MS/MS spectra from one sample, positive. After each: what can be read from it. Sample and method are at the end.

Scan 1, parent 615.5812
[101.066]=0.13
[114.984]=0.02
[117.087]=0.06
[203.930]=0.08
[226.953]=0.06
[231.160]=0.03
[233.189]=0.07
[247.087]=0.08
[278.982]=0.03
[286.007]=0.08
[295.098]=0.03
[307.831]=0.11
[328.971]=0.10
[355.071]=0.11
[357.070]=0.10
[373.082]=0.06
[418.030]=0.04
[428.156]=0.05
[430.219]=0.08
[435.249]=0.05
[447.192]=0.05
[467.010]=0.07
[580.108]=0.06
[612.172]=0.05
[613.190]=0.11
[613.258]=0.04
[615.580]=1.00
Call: The ion is C38H76N2NaO2+. Another ion of the same compound would help confirm this. It comes off at 8.2 min.

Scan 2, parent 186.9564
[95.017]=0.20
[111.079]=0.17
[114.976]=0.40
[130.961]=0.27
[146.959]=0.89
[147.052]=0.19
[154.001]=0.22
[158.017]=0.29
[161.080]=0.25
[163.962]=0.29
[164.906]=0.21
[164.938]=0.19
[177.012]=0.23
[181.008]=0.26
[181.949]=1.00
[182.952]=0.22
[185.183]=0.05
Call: Reads as inorganic or metal-containing ion. This scan alone may not settle the call. It comes off at 9.2 min.

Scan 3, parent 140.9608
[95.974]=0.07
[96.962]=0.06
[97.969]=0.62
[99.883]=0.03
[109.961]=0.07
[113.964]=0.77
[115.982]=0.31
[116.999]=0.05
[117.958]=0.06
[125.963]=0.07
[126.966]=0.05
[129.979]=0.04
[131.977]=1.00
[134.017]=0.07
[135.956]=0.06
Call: Reads as inorganic or metal-containing ion. It comes off at 9.0 min.

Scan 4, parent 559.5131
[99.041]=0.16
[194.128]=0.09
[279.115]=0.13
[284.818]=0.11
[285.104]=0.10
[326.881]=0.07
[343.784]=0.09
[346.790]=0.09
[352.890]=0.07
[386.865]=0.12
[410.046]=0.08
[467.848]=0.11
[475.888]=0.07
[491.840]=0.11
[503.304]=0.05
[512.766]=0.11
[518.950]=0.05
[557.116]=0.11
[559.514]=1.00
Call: Tentative composition C34H68N2NaO2+. Another ion of the same compound would help confirm this. It comes off at 8.5 min.

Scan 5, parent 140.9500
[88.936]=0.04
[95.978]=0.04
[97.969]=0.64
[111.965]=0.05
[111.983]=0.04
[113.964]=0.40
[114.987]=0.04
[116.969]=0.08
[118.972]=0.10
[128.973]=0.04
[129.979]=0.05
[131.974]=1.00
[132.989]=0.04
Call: Reads as inorganic or metal-containing ion. It comes off at 8.9 min.

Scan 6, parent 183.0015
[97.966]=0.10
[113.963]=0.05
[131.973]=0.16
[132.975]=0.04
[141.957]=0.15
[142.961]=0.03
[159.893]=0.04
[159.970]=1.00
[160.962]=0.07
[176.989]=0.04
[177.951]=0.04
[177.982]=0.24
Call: Reads as inorganic or metal-containing ion. It comes off at 9.5 min.

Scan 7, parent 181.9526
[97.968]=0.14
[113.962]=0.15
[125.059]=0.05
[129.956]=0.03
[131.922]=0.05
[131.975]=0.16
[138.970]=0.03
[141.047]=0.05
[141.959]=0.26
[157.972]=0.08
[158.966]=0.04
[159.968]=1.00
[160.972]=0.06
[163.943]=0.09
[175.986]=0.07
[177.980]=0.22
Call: Reads as inorganic or metal-containing ion. It comes off at 9.6 min.

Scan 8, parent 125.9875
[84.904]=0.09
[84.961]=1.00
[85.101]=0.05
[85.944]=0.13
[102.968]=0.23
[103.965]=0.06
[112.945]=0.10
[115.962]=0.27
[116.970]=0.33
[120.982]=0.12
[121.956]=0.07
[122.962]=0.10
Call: Reads as inorganic or metal-containing ion. It comes off at 9.0 min.

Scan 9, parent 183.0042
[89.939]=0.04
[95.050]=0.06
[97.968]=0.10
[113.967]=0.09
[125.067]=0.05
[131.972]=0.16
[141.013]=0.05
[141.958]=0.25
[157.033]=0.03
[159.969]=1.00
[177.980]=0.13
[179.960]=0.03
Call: Reads as inorganic or metal-containing ion. It comes off at 9.5 min.

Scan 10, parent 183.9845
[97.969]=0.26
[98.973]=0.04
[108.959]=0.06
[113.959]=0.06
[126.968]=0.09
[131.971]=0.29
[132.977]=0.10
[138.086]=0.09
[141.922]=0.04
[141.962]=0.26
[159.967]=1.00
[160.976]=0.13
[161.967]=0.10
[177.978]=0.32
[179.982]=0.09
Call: Reads as inorganic or metal-containing ion. It comes off at 10.0 min.

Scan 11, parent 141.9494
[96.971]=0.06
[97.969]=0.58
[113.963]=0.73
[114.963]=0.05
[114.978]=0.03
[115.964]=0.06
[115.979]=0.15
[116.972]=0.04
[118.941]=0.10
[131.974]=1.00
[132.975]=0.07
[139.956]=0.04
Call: Reads as inorganic or metal-containing ion. It comes off at 8.9 min.

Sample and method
Acquired on: maXis
Run type: blank
Study: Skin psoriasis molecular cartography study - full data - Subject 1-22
Tags: Skin, Psoriasis
